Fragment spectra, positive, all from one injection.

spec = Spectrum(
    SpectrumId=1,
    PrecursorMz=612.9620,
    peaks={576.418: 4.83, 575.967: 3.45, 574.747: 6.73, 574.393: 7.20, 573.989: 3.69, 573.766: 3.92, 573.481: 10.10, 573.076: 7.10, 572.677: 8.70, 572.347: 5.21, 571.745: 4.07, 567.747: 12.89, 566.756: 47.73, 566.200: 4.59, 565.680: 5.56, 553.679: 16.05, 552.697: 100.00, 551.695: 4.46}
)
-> Likely inorganic or metal-containing ion. Confidence 0.65. Elutes at 1141 s.

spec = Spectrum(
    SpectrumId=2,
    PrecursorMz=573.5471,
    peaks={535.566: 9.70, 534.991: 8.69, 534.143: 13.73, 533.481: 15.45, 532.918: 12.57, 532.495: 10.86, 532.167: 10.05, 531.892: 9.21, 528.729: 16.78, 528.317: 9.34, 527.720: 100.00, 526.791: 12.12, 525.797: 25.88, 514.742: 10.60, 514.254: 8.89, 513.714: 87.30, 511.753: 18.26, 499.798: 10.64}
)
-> Likely inorganic or metal-containing ion. Confidence 0.65. Elutes at 1131 s.

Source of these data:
Organism or sample type: Fungi
Instrument: amaZon X
Preparation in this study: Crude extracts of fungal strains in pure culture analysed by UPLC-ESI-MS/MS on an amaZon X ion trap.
Sample: material: crude extract of pure fungal culture; setting: root endosphere isolate; method: UPLC-ESI-MS/MS, amaZon X
Data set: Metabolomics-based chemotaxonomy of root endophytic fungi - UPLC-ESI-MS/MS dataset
Keywords: Endophytes, Fungi
Repository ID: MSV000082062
